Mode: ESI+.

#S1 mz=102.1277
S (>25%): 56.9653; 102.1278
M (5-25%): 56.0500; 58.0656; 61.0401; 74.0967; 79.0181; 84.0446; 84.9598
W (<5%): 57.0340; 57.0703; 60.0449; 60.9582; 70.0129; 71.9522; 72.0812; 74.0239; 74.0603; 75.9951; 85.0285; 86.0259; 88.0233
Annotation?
Tentative composition C6H16N+. Retention 0.3 min.

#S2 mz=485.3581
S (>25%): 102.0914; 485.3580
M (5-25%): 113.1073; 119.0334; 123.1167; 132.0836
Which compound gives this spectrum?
Tentative composition C26H49N2O6+. Retention 1.5 min.
Peak formulas, by exact mass: 102.0914 C5H12NO+; 113.1073 C6H13N2+; 119.0334 C4H7O4+; 123.1167 C9H15+; 485.3580 precursor
Chance of each structure for C26H48N2O6 [M+H]+: CC1(C)CC(OC(=O)CCC(=O)OC2CC(C)(C)N(CCO)C(C)(C)C2)CC(C)(C)N1CCO 0.23; CC1(C)CC(C(CC(=O)O)(C(=O)O)C2CC(C)(C)N(CCO)C(C)(C)C2)CC(C)(C)N1CCO 0.11; CC(O)N1C(C)(C)CC(OC(=O)CCC(=O)OC2CC(C)(C)N(C(C)O)C(C)(C)C2)CC1(C)C 0.08; CCON1C(C)(C)CC(OC(=O)CCC(=O)OC2CC(C)(C)N(OCC)C(C)(C)C2)CC1(C)C 0.07; CC(O)N1C(C)(C)CC(C(CC(=O)O)(C(=O)O)C2CC(C)(C)N(C(C)O)C(C)(C)C2)CC1(C)C 0.04; something else 0.47

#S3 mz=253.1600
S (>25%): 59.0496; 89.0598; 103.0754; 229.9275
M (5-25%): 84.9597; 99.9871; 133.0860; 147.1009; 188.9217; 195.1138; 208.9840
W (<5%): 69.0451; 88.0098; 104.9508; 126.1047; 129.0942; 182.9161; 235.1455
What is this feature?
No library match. No confident formula. Small ions: 133.0860 C6H13O3+, 103.0754 C5H11O2+, 89.0598 C4H9O2+, 59.0496 C3H7O+. Possible markers: 133.0860 (polyethylene glycol unit), 89.0598 (polyethylene glycol unit). Retention 2.2 min.

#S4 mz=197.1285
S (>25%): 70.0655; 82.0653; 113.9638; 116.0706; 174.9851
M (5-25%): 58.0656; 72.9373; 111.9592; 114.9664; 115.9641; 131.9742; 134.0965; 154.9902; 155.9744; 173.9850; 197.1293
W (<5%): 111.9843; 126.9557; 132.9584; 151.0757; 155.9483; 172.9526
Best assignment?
Tentative composition C10H17N2O2+. This spectrum alone may not be enough to confirm it. Retention 0.9 min.
Peak formulas, by exact mass: 58.0656 C3H8N+ loss of C7H9NO2; 70.0655 C4H8N+ loss of C6H9NO2; 82.0653 C5H8N+ loss of C5H9NO2; 116.0706 C5H10NO2+ loss of C5H7N; 134.0965 C9H12N+ loss of CH5NO2; 151.0757 C9H11O2+ loss of CH6N2; 197.1293 precursor

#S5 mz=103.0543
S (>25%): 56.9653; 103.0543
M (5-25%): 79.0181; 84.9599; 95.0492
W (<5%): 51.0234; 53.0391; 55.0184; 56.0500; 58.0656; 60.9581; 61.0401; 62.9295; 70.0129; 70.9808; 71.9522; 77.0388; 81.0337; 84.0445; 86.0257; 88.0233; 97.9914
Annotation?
Ion formula C8H7+; adduct and structure open. Possibly formed in the source. Retention 0.5 min.

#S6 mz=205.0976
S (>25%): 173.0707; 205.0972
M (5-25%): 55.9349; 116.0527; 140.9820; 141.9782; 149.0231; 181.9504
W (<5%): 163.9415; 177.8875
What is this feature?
C11H13N2O2+; most likely C11H12N2O2 as [M+H]+. No structure assigned. This scan alone may not settle the call. Retention 1.6 min.
Peak formulas, by exact mass: 173.0707 C10H9N2O+ loss of CH4O; 205.0972 precursor

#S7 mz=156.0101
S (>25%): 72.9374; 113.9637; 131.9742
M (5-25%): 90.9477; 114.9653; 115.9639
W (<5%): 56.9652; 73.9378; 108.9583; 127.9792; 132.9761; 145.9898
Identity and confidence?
Reads as inorganic or metal-containing ion. Retention 2.4 min.

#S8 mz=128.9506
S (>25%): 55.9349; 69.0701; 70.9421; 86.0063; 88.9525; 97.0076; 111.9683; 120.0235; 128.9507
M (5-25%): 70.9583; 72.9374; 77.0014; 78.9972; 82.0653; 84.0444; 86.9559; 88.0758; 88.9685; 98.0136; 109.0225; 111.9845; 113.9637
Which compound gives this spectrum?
Reads as inorganic or metal-containing ion. Retention 2.4 min.

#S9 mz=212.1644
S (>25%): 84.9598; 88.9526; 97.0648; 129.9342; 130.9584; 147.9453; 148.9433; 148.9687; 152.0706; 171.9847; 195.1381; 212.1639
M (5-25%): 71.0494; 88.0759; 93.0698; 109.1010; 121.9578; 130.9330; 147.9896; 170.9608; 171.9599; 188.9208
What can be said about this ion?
Ion formula C12H22NO2+; adduct and structure open. This scan alone may not settle the call. Some main peaks are unassigned, so the spectrum may be mixed. Retention 2.9 min.

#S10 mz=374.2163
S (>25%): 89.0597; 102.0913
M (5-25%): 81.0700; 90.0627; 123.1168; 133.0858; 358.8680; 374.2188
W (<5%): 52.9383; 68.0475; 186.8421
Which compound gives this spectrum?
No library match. Tentative formulas, best first: C18H32NO7+, score 0.29. Small ions: 133.0858 C6H13O3+, 123.1168 C9H15+, 102.0913 C5H12NO+, 89.0597 C4H9O2+, 81.0700 C6H9+. Possible markers: 89.0597 (polyethylene glycol unit). Retention 2.5 min.

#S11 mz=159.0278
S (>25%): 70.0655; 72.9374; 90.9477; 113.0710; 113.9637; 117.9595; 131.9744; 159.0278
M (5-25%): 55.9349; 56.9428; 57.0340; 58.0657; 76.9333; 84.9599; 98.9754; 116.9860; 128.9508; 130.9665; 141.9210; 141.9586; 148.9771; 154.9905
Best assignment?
Reads as inorganic or metal-containing ion. Retention 0.4 min.

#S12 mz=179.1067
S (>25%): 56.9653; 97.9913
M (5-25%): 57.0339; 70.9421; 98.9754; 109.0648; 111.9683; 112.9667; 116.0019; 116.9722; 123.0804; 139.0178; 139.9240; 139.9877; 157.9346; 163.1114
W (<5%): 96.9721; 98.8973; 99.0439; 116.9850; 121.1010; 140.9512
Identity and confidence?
C11H15O2+; most likely C11H14O2 as [M+H]+. No structure assigned. Some main peaks are unassigned, so the spectrum may be mixed. Retention 3.1 min.

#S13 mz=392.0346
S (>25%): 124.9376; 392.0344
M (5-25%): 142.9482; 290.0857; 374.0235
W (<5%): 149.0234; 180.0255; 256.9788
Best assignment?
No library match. No confident formula. Losses from the precursor: H2O to 374.0235. Retention 0.3 min.

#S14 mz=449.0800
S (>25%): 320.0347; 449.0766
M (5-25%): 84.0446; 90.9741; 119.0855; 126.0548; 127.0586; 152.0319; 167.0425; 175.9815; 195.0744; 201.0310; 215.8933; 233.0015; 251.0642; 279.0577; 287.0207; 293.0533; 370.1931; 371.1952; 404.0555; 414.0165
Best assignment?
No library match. No confident formula. Small ions: 126.0548 C6H8NO2+, 119.0855 C9H11+, 84.0446 C4H6NO+. Retention 0.3 min.

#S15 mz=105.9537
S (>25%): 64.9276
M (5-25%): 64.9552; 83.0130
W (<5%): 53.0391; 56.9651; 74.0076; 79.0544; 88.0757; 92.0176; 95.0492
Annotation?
Reads as inorganic or metal-containing ion. Retention 2.2 min.

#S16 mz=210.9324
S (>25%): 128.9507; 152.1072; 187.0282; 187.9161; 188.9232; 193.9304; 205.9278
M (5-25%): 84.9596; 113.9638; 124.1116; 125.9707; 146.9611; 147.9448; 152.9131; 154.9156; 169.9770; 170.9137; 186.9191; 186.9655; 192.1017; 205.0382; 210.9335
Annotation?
Reads as inorganic or metal-containing ion. Retention 0.7 min.

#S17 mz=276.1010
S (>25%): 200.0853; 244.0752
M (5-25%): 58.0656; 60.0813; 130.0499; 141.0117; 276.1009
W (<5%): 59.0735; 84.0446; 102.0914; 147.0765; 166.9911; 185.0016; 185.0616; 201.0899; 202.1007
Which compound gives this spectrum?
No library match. Tentative formulas, best first: C10H18N3O4S+, score 0.64. The first would be C10H17N3O4S as [M+H]+. Under C10H18N3O4S+: fragments: 244.0752 C9H14N3O3S+, 200.0853 C8H14N3OS+, 147.0765 C5H11N2O3+, 141.0117 C5H5N2OS+, 130.0499 C5H8NO3+, 84.0446 C4H6NO+, 60.0813 C3H10N+, 58.0656 C3H8N+. Losses from the precursor: CH4O to 244.0752. Retention 0.3 min.

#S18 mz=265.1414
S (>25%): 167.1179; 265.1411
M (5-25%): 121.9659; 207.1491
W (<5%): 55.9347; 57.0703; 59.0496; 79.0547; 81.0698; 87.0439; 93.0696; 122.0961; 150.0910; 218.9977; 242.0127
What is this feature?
Tentative composition C13H22NaO4+. This scan alone may not settle the call. Retention 3.0 min.

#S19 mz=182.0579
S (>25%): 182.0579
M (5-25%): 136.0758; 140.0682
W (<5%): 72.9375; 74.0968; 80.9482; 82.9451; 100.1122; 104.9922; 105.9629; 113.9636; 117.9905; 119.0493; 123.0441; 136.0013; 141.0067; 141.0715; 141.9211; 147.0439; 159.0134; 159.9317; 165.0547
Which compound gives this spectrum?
Tentative composition C10H9NNaO+. Another ion of the same compound would help confirm this. Retention 0.3 min.

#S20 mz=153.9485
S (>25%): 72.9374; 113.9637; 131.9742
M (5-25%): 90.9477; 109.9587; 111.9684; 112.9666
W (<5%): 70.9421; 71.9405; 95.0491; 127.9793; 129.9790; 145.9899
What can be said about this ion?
Reads as inorganic or metal-containing ion. Retention 1.5 min.

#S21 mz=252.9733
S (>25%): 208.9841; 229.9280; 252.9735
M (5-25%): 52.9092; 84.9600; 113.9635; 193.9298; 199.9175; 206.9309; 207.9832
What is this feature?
Reads as inorganic or metal-containing ion. Retention 1.6 min.

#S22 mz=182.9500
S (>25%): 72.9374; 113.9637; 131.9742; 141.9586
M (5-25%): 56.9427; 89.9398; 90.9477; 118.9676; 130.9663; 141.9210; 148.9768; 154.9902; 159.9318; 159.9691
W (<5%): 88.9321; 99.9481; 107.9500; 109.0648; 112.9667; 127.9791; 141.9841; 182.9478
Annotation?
Reads as inorganic or metal-containing ion. Retention 3.1 min.

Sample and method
Source: Mus musculus
Instrument: Q Exactive
Material: serum
Method: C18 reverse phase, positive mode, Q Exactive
Extract: methanol-water (4:1)
Health: healthy
Strain: C57BL/6N
Treatment: control (no sleep deprivation)
Project: ONR Primary - plasma
Keywords: sleep, GNPS, plasma, metabolomics
MassIVE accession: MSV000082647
